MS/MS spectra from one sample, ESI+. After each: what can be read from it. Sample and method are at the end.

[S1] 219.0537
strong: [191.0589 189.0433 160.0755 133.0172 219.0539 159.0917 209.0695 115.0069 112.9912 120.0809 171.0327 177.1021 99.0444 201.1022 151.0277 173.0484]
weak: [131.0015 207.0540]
Probably not a sample metabolite as such: calcium adduct ion, CaC7H15O5+. (p = 0.96). Observed at 0.5 min.

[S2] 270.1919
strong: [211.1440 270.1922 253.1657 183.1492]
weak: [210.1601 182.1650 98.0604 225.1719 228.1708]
Precursor loses NH3 to 253.1657. Tentatively cyclo(L-Leu-Arg), CC(C)CC1NC(=O)C(CCCNC(=N)N)NC1=O or a related isomer (C12H23N5O2, [M+H]+). Likely class: Carboxylic acids and derivatives. (p = 0.52). Observed at 0.5 min.
Candidates for C12H23N5O2 [M+H]+, with the chance of each: cyclo(L-Leu-Arg), CC(C)CC1NC(=O)C(CCCNC(=N)N)NC1=O: 0.44; CCC(C)C1NC(=O)C(CCCNC(=N)N)NC1=O (in silico): 0.07; something else: 0.49

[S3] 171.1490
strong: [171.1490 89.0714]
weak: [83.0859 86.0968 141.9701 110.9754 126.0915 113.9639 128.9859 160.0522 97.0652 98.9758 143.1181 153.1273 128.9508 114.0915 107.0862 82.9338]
Likely formula C9H18N2O ([M+H]+, ion C9H19N2O+). (p = 0.88). Observed at 0.6 min.

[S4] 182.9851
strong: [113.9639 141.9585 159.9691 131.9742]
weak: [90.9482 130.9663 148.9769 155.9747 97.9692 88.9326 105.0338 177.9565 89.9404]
Likely inorganic or metal-containing ion. (p = 0.80). Observed at 0.6 min.

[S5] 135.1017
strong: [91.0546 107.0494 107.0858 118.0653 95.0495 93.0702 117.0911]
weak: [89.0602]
Precursor loses H2O to 117.0911. Best ion formula, uncertain: C6H15O3+. This spectrum alone may not be enough to confirm it. Observed at 0.5 min.

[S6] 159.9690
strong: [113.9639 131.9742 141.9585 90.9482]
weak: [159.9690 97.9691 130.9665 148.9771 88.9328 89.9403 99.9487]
Likely inorganic or metal-containing ion. (p = 0.80). Observed at 0.6 min.

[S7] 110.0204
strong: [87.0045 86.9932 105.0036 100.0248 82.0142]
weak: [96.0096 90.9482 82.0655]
Probably not a sample metabolite as such: magnesium adduct ion, MgC2H4N3O+. (p = 0.55). Observed at 0.6 min.

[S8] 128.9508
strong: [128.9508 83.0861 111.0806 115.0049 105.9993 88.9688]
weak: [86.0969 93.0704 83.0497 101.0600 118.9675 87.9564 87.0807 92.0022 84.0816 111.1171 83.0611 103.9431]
No confident match or formula. Observed at 0.6 min.

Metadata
Source: Streptomyces albus
Instrument: Q Exactive
Preparation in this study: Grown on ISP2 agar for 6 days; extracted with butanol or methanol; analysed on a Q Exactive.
Sample: strain: ATCC 21838; medium: ISP2 agar; time: 6 days
Dataset: Streptomyces albus ATCC 21838
MassIVE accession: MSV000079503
